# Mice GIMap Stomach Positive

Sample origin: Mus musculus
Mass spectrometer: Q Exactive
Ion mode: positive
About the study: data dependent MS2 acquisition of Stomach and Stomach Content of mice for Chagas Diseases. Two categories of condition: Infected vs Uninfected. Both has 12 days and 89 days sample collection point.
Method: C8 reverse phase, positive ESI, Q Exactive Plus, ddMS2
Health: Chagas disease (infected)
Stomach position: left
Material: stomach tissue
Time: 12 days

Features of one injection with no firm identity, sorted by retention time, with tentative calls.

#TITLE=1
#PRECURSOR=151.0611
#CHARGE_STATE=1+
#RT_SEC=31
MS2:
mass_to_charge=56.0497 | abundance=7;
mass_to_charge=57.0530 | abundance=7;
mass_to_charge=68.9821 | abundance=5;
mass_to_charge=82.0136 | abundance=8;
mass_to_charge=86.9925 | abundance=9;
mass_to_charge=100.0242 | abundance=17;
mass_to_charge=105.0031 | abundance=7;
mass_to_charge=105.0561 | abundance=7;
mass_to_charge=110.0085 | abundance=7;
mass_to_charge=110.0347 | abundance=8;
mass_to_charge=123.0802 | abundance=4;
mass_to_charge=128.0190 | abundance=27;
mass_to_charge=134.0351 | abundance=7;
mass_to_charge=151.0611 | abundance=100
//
Composition C5H12NO2S+; not identified further. The selected precursor is its M+1 isotope peak.

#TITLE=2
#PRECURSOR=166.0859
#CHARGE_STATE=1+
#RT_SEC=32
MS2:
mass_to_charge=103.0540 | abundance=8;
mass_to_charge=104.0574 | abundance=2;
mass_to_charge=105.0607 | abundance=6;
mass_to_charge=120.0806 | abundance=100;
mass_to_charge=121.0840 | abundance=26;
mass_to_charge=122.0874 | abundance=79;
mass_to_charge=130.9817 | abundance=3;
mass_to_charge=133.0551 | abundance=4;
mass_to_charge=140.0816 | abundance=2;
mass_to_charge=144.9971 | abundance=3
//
C9H11NO2, seen as [M+H]+; assigned to Phenylalanine, NC(Cc1ccccc1)C(=O)O. Much of the strong signal is not assigned to this ion.

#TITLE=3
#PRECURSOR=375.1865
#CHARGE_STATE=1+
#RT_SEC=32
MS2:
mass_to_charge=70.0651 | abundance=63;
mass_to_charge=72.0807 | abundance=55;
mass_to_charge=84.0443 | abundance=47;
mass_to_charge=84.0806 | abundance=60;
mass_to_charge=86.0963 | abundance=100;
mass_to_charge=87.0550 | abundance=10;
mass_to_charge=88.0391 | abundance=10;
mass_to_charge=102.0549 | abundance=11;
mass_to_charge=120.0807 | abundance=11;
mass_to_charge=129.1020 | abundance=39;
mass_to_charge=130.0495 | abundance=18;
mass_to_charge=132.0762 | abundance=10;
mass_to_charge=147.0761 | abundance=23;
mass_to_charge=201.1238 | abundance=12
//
Ion C15H27N4O7+, likely [M+H]+ of C15H26N4O7; structure open.
Peak assignments: 201.1238 C9H17N2O3+; 147.0761 C5H11N2O3+; 132.0762 C4H10N3O2+; 130.0495 C5H8NO3+; 129.1020 C6H13N2O+; 120.0807 C8H10N+; 102.0549 C4H8NO2+; 88.0391 C3H6NO2+; 87.0550 C3H7N2O+; 86.0963 C5H12N+; 84.0806 C5H10N+; 84.0443 C4H6NO+; 72.0807 C4H10N+; 70.0651 C4H8N+
Possible structures for C15H26N4O7 [M+H]+ (probability): Gln-Asp-Ile, CCC(C)C(NC(=O)C(CC(=O)O)NC(=O)C(N)CCC(N)=O)C(=O)O 0.07; Asn-Glu-Ile, CCC(C)C(NC(=O)C(CCC(=O)O)NC(=O)C(N)CC(N)=O)C(=O)O 0.03; something else 0.90

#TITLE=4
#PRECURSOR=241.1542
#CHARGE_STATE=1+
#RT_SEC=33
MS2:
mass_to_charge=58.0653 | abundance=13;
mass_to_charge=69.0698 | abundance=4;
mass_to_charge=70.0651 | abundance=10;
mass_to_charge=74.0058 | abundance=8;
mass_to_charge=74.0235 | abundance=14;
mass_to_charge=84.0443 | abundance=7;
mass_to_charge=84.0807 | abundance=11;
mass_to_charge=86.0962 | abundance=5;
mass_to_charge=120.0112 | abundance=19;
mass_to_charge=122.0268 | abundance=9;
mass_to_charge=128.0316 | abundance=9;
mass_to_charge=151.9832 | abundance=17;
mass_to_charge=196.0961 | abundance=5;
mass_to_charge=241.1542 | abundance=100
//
Composition C12H21N2O3+; not identified further. This scan alone may not settle the call.
Peak assignments: 241.1542 precursor; 196.0961 C10H14NO3+; 86.0962 C5H12N+; 84.0807 C5H10N+; 84.0443 C4H6NO+; 74.0235 C2H4NO2+; 70.0651 C4H8N+; 69.0698 C5H9+; 58.0653 C3H8N+

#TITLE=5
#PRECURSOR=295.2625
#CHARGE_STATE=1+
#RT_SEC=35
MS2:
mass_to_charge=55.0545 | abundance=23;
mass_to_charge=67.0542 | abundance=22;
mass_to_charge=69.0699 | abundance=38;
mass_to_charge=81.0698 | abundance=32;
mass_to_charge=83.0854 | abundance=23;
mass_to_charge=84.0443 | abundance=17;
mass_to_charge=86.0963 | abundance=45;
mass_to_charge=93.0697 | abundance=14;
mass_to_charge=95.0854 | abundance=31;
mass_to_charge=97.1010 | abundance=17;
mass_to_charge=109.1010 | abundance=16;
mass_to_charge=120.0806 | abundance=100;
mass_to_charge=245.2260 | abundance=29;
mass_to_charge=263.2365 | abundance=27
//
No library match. No formula scored well. Losses from the precursor: CH4O to 263.2365. Low-mass fragments fit 109.1010 C8H13+, 97.1010 C7H13+, 95.0854 C7H11+, 93.0697 C7H9+, 86.0963 C5H12N+, 84.0443 C4H6NO+, 83.0854 C6H11+, 81.0698 C6H9+, 69.0699 C5H9+, 67.0542 C5H7+, 55.0545 C4H7+. Commonly read as 86.0963 (leucine or isoleucine immonium), 84.0443 (glutamate or glutamine fragment), though other structures fit.

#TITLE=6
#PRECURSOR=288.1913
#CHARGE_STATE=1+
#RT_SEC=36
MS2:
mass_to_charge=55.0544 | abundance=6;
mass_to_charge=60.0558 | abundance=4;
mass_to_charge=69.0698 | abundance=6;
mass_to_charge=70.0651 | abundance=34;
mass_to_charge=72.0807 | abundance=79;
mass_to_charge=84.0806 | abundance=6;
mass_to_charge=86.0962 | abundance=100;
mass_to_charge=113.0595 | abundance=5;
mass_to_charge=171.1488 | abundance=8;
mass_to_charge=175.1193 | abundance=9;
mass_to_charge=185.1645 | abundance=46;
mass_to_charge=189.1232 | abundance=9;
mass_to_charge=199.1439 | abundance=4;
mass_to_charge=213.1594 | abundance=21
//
Tentatively Ile-Val-Gly, CCC(C)C(N)C(=O)NC(C(=O)NCC(=O)O)C(C)C or a related isomer (C13H25N3O4, [M+H]+). Class: Polypeptides.
Peak assignments: 213.1594 C11H21N2O2+; 199.1439 C10H19N2O2+; 189.1232 C8H17N2O3+; 185.1645 C10H21N2O+; 171.1488 C9H19N2O+; 113.0595 C6H9O2+; 86.0962 C5H12N+; 84.0806 C5H10N+; 72.0807 C4H10N+; 70.0651 C4H8N+; 69.0698 C5H9+; 55.0544 C4H7+
Possible structures for C13H25N3O4 [M+H]+ (probability): Ile-Val-Gly, CCC(C)C(N)C(=O)NC(C(=O)NCC(=O)O)C(C)C 0.43; Val-Ile-Gly, CCC(C)C(NC(=O)C(N)C(C)C)C(=O)NCC(=O)O 0.04; something else 0.53

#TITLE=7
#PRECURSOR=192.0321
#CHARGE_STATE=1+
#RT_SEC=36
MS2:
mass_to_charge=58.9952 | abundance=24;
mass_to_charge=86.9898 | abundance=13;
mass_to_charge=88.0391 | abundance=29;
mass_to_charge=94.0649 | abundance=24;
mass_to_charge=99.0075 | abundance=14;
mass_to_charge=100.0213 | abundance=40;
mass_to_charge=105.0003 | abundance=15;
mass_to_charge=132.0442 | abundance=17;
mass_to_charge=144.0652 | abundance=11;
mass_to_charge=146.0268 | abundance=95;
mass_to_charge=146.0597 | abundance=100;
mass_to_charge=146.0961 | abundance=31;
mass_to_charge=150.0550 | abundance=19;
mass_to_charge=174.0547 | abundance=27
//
Ion C6H10NO4S+, likely [M+H]+ of C6H9NO4S; structure open. Class: Carboxylic acids and derivatives.
Peak assignments: 146.0268 C5H8NO2S+; 144.0652 C6H10NO3+; 105.0003 C3H5O2S+; 100.0213 C4H6NS+; 99.0075 C4H3O3+; 94.0649 C6H8N+; 88.0391 C3H6NO2+; 86.9898 C3H3OS+; 58.9952 C2H3S+
Possible structures for C6H9NO4S [M+H]+ (probability): 2-(carboxymethyl)-1,3-thiazolidine-4-carboxylic acid, O=C(O)CC1NC(C(=O)O)CS1 0.30; 2-methyl-1,3-thiazolidine-2,4-dicarboxylic acid, CC1(C(=O)O)NC(C(=O)O)CS1 0.27; thiomorpholine-3,5-dicarboxylic acid, O=C(O)C1CSCC(C(=O)O)N1 0.05; something else 0.38

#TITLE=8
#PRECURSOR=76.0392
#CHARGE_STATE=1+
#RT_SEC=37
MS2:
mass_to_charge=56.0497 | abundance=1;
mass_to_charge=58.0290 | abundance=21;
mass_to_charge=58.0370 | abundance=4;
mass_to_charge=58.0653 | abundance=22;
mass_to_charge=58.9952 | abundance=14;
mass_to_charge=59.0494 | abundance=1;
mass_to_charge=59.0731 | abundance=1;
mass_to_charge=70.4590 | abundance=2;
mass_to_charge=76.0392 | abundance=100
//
Composition C2H6NO2+; not identified further.

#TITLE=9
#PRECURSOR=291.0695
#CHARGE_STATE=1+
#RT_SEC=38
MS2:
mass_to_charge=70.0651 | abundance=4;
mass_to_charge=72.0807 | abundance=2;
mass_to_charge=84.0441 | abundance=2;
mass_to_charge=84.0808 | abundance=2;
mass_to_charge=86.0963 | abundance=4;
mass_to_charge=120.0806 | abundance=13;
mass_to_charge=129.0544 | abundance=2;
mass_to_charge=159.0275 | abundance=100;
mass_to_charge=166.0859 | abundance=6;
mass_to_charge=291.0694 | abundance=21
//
[M+Na]+ of C10H12N4O5, probably Inosine, O=c1nc[nH]c2c1ncn2C1OC(CO)C(O)C1O. Class: Purine nucleosides.
Peak assignments: 291.0694 precursor; 166.0859 C9H12NO2+; 159.0275 C5H4N4NaO+; 120.0806 C8H10N+; 70.0651 C4H8N+
Possible structures for C10H12N4O5 [M+Na]+ (probability): Inosine, O=c1nc[nH]c2c1ncn2C1OC(CO)C(O)C1O 0.83; something else 0.17

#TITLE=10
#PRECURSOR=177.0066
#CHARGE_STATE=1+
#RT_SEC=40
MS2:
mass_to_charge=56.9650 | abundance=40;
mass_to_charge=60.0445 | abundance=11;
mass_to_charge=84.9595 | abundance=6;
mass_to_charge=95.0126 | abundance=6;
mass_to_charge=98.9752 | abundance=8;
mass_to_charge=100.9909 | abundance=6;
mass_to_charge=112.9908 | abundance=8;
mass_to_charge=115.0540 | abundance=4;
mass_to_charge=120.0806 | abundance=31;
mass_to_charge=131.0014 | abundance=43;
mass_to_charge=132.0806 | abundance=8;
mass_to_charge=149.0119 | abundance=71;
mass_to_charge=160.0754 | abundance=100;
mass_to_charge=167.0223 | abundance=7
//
Probably not a sample metabolite as such: calcium adduct ion, CaC4H9O5+.

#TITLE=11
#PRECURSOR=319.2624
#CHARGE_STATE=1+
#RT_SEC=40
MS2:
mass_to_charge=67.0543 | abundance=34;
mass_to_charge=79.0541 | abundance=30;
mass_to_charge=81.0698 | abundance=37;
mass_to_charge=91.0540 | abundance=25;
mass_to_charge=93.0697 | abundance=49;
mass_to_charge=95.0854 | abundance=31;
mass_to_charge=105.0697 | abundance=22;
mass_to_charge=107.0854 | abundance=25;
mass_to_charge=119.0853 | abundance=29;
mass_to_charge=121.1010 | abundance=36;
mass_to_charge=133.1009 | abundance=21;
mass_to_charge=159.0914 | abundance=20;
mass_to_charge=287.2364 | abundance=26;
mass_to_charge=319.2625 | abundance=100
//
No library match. No formula scored well. Losses from the precursor: CH4O to 287.2364. Low-mass fragments fit 133.1009 C10H13+, 121.1010 C9H13+, 119.0853 C9H11+, 107.0854 C8H11+, 105.0697 C8H9+, 95.0854 C7H11+, 93.0697 C7H9+, 91.0540 C7H7+, 81.0698 C6H9+, 79.0541 C6H7+, 67.0543 C5H7+. Commonly read as 91.0540 (benzyl or tropylium), though other structures fit.

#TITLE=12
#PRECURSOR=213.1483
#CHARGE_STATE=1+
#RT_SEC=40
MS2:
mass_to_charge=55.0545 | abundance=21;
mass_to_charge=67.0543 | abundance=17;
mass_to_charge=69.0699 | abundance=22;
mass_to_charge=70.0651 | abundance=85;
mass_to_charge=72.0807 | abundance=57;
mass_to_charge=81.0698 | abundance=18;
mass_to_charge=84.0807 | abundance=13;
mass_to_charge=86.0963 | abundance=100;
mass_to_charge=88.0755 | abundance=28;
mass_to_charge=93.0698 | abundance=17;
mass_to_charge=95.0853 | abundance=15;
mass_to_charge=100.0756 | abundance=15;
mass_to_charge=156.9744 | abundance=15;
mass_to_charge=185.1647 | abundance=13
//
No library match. No formula scored well. Low-mass fragments fit 95.0853 C7H11+, 93.0698 C7H9+, 81.0698 C6H9+, 69.0699 C5H9+, 67.0543 C5H7+, 55.0545 C4H7+.

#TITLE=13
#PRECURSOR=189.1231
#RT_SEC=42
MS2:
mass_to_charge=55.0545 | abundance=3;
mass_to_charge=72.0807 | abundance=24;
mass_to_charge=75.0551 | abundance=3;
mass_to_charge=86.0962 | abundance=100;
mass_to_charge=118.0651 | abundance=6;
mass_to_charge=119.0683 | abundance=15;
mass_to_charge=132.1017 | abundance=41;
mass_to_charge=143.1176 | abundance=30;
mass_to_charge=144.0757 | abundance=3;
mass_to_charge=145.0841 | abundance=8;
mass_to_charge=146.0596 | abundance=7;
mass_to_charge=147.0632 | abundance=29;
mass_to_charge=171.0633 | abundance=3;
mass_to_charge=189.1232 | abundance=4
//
Tentatively Gly-Ile, CCC(C)C(NC(=O)CN)C(=O)O or a related isomer (C8H16N2O3, [M+H]+). Class: Carboxylic acids and derivatives.
Peak assignments: 189.1232 precursor; 143.1176 C7H15N2O+; 132.1017 C6H14NO2+; 118.0651 C8H8N+; 86.0962 C5H12N+; 72.0807 C4H10N+
Possible structures for C8H16N2O3 [M+H]+ (probability): Gly-Leu, CC(C)CC(NC(=O)CN)C(=O)O 0.30; Gly-Ile, CCC(C)C(NC(=O)CN)C(=O)O 0.11; something else 0.59

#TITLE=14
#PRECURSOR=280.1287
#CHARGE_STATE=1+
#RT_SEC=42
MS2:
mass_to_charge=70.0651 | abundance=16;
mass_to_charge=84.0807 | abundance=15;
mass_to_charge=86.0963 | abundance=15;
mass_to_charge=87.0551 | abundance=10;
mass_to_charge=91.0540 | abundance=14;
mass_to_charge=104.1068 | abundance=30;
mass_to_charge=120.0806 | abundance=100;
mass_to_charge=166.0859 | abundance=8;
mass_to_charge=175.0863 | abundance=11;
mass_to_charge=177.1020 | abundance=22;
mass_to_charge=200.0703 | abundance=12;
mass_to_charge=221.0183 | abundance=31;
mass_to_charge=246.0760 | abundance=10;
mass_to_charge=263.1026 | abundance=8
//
Tentatively asparaginyl-phenylalanine, NC(=O)CC(N)C(=O)NC(Cc1ccccc1)C(=O)O or a related isomer (C13H17N3O4, [M+H]+). Class: Carboxylic acids and derivatives.
Peak assignments: 263.1026 C13H15N2O4+; 200.0703 C12H10NO2+; 177.1020 C10H13N2O+; 175.0863 C10H11N2O+; 166.0859 C9H12NO2+; 120.0806 C8H10N+; 104.1068 C5H14NO+; 91.0540 C7H7+; 87.0551 C3H7N2O+; 86.0963 C5H12N+; 84.0807 C5H10N+; 70.0651 C4H8N+
Possible structures for C13H17N3O4 [M+H]+ (probability): asparaginyl-phenylalanine, NC(=O)CC(N)C(=O)NC(Cc1ccccc1)C(=O)O 0.68; something else 0.32

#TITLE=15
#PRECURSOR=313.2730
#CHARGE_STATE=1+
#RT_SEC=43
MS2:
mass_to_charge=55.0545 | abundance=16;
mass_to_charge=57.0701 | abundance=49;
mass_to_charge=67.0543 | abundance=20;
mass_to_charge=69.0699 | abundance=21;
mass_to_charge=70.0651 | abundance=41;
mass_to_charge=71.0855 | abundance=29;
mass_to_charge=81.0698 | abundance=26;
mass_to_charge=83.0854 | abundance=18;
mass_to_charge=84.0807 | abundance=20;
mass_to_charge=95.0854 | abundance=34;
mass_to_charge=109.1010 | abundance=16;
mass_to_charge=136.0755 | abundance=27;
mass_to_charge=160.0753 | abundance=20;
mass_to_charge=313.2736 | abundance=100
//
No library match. No formula scored well. Low-mass fragments fit 109.1010 C8H13+, 95.0854 C7H11+, 84.0807 C5H10N+, 83.0854 C6H11+, 81.0698 C6H9+, 71.0855 C5H11+, 70.0651 C4H8N+, 69.0699 C5H9+, 67.0543 C5H7+, 57.0701 C4H9+, 55.0545 C4H7+. Commonly read as 84.0807 (lysine or pipecolate immonium), 70.0651 (proline immonium), though other structures fit.
